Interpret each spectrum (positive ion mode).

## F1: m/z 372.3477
++++ [over 60%] at m/z 106.086 [C4H12NO2+] 372.348 [C22H46NO3+ (precursor)].
++ [5 to 25%] at m/z 88.076 [C4H10NO+] 116.072 311.298 354.334 370.304.
+ [up to 5%] at m/z 89.079 90.055 [C3H8NO2+] 107.090 134.082 [C5H12NO3+] 312.291 355.340.
What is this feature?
Tentatively N,N-bis(2-hydroxyethyl)octadecanamide, CCCCCCCCCCCCCCCCCC(=O)N(CCO)CCO or a related isomer (C22H45NO3, [M+H]+). A better scan would help confirm this. Estimated probability 0.62. Retention time: 7.1 min.
Structure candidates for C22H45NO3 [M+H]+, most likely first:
N,N-bis(2-hydroxyethyl)octadecanamide, CCCCCCCCCCCCCCCCCC(=O)N(CCO)CCO: 0.62
none of these: 0.38

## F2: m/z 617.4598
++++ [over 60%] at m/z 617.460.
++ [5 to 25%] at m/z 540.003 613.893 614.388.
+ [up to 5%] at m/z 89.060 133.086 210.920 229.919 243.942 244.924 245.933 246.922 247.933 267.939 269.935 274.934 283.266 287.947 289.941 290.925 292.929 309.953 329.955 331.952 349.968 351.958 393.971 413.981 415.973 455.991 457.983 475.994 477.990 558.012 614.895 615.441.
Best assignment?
Small ions: 133.086 C6H13O3+, 89.060 C4H9O2+. Commonly read as 89.060 (polyethylene glycol unit), though other structures fit. No formula scored well. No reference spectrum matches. Retention time: 7.1 min.

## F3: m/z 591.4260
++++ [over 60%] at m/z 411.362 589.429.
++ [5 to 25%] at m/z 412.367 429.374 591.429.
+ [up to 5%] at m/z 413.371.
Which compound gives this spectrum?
Ion C35H59O7+, likely [M+H]+ of C35H58O7; structure open. Retention time: 7.0 min.

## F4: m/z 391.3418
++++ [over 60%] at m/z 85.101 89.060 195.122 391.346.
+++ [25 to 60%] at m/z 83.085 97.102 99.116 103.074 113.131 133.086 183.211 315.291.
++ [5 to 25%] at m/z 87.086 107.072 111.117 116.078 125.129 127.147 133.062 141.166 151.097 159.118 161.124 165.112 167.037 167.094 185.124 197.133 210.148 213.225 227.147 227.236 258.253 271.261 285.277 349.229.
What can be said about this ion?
Ranked ion formulas (unconfirmed): C22H47O5+ (score 0.58, explains 52%). The first would be C22H46O5 as [M+H]+. Under C22H47O5+: fragments: 227.236 C15H31O+, 195.122 C8H19O5+, 183.211 C13H27+, 165.112 C7H17O4+, 159.118 C12H15+, 111.117 C8H15+, 99.116 C7H15+, 85.101 C6H13+, 83.085 C6H11+. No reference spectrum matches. Retention time: 7.1 min.

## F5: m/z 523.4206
++++ [over 60%] at m/z 89.060 133.087 177.112 523.420 [C28H59O8+ (precursor)].
+++ [25 to 60%] at m/z 85.102 [C6H13+] 285.278 [C18H37O2+] 327.201 [C14H31O8+ (loss of C14H28)].
++ [5 to 25%] at m/z 90.065 99.116 [C7H15+] 107.068 111.115 113.134 133.064 [C9H9O+] 175.099 183.211 [C13H27+] 197.228 210.114 221.138 227.239 239.147 241.257 265.169 283.165 286.284 309.279 328.203 329.305 [C20H41O3+ (loss of C8H18O5)] 341.218 [C15H33O8+ (loss of C13H26)] 391.337 435.365 441.350 521.320.
+ [up to 5%] at m/z 127.150 134.088 325.718 481.259.
Annotation?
Tentative composition C28H59O8+. A better scan would help confirm this. Estimated probability 0.87. Retention time: 7.1 min.
Structure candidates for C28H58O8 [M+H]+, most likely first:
CCCCCCCCCCCCCCOCCOCCOCCOCCOCCOCCOCCO: 0.31
CCCCCCCCOCCOCCOCCOCCOCCOCCOCCOCCCCCC: 0.03
CC(C)(C)OCCCCCCCCCCCCOCCOCCOCCOCCOCCOCCO: 0.03
none of these: 0.63

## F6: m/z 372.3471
++++ [over 60%] at m/z 106.086 [C4H12NO2+] 372.346 [C22H46NO3+ (precursor)].
+++ [25 to 60%] at m/z 88.077.
++ [5 to 25%] at m/z 311.297 354.334 370.299.
+ [up to 5%] at m/z 90.054 107.088 312.300.
Annotation?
Tentatively N,N-bis(2-hydroxyethyl)octadecanamide, CCCCCCCCCCCCCCCCCC(=O)N(CCO)CCO or a related isomer (C22H45NO3, [M+H]+). A better scan would help confirm this. Estimated probability 0.62. Retention time: 7.1 min.
Structure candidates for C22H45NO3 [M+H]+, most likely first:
N,N-bis(2-hydroxyethyl)octadecanamide, CCCCCCCCCCCCCCCCCC(=O)N(CCO)CCO: 0.62
none of these: 0.38

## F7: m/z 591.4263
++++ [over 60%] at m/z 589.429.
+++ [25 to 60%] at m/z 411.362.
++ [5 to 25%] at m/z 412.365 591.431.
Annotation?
Ion C35H59O7+, likely [M+H]+ of C35H58O7; structure open. Some main peaks are unassigned, so the spectrum may be mixed. Retention time: 7.0 min.

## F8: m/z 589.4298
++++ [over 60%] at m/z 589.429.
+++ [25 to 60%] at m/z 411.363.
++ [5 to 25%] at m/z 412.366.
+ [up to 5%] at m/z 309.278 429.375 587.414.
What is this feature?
Ion formula C30H62NaO9+; adduct and structure open. Another ion of the same compound would help confirm this. Retention time: 7.1 min.

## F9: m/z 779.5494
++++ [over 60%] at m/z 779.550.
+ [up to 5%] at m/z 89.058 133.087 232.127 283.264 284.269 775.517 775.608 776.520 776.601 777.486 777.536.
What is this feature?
Tentative composition C39H80NaO13+. Another ion of the same compound would help confirm this. Retention time: 7.0 min.

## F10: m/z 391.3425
++++ [over 60%] at m/z 89.059 133.086.
+++ [25 to 60%] at m/z 85.101 [C6H13+] 195.125 213.218 391.346 [C22H47O5+ (precursor)].
++ [5 to 25%] at m/z 83.083 87.080 [C5H11O+] 89.035 99.082 99.115 103.076 [C5H11O2+] 113.133 [C8H17+] 114.140 115.075 [C6H11O2+] 117.082 119.085 [C9H11+] 127.144 131.113 132.108 141.170 151.095 169.196 170.103 183.210 [C13H27+] 195.034 209.234 224.238 227.236 [C15H31O+ (loss of C7H16O4)] 257.245 271.260 315.283 336.316 372.187 375.316 376.330.
Which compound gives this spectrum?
Ion C22H47O5+, likely [M+H]+ of C22H46O5; structure open. Estimated probability 0.75. Retention time: 7.1 min.
Structure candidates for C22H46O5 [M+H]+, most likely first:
2-[2-[2-(2-tetradecoxyethoxy)ethoxy]ethoxy]ethanol, CCCCCCCCCCCCCCOCCOCCOCCOCCO: 0.30
2-[2-[2-(2-tetradecan-6-yloxyethoxy)ethoxy]ethoxy]ethanol, CCCCCCCCC(CCCCC)OCCOCCOCCOCCO: 0.07
1-[2-[2-[2-(2-hexoxyethoxy)ethoxy]ethoxy]ethoxy]octane, CCCCCCCCOCCOCCOCCOCCOCCCCCC: 0.05
3-[2-[2-(2-tridecoxyethoxy)ethoxy]ethoxy]propan-1-ol, CCCCCCCCCCCCCOCCOCCOCCOCCCO: 0.04
2-[2-[2-(2-tetradecan-7-yloxyethoxy)ethoxy]ethoxy]ethanol, CCCCCCCC(CCCCCC)OCCOCCOCCOCCO: 0.03
none of these: 0.51

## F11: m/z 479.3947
++++ [over 60%] at m/z 89.059 133.085 283.175 [C12H27O7+ (loss of C14H28)].
+++ [25 to 60%] at m/z 85.101 [C6H13+] 99.118 [C7H15+] 177.113 183.210 [C13H27+] 271.264 479.389 [C26H55O7+ (precursor)].
++ [5 to 25%] at m/z 83.084 87.043 [C4H7O2+] 87.081 [C5H11O+] 107.065 109.102 111.118 [C8H15+] 113.133 [C8H17+] 127.147 128.151 129.067 131.108 147.102 169.191 173.107 188.090 191.128 [C9H19O4+] 219.159 [C11H23O4+] 221.135 239.144 261.190 284.181 285.187 303.184 315.292 329.293 443.354 461.363.
Identity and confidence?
Ion C26H55O7+, likely [M+H]+ of C26H54O7; structure open. A better scan would help confirm this. Estimated probability 0.74. Retention time: 7.0 min.
Structure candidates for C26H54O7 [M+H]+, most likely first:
3,6,9,12,15,18-Hexaoxadotriacontan-1-ol, CCCCCCCCCCCCCCOCCOCCOCCOCCOCCOCCO: 0.28
CCCCCCCCCCOCCOCCOCCOCCOCCOCCCCCCO: 0.03
none of these: 0.69

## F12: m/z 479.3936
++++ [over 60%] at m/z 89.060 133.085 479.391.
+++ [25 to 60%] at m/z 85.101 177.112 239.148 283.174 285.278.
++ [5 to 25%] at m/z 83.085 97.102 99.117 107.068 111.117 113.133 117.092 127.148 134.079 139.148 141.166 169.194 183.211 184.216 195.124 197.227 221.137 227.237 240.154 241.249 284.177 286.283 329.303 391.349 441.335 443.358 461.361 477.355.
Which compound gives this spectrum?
Ranked ion formulas (unconfirmed): C26H55O7+ (score 0.70, explains 71%). The first would be C26H54O7 as [M+H]+. Under C26H55O7+: main product ions: 285.278 C18H37O2+, 283.174 C12H27O7+, 239.148 C10H23O6+, 227.237 C15H31O+, 183.211 C13H27+, 169.194 C12H25+, 139.148 C10H19+, 127.148 C9H19+, 113.133 C8H17+, 111.117 C8H15+, 99.117 C7H15+, 85.101 C6H13+, 83.085 C6H11+. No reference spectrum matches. Retention time: 7.1 min.

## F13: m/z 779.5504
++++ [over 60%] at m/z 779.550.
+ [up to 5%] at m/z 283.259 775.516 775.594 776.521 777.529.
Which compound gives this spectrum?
Tentative composition C39H80NaO13+. Another ion of the same compound would help confirm this. Retention time: 7.1 min.

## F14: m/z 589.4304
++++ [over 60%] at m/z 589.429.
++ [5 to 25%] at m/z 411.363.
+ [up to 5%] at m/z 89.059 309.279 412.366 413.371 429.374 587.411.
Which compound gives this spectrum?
Tentative composition C30H62NaO9+. Another ion of the same compound would help confirm this. Retention time: 7.1 min.

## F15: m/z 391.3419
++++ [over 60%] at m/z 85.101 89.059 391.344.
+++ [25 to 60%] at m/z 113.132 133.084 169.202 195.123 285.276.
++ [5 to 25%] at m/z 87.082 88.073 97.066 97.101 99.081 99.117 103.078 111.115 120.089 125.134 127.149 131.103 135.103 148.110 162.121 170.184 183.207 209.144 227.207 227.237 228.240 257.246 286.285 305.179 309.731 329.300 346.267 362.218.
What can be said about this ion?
Small ions: 127.149 C9H19+, 113.132 C8H17+, 99.117 C7H15+, 97.101 C7H13+, 89.059 C4H9O2+, 85.101 C6H13+. Commonly read as 89.059 (polyethylene glycol unit), though other structures fit. No formula scored well. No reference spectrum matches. Retention time: 7.1 min.
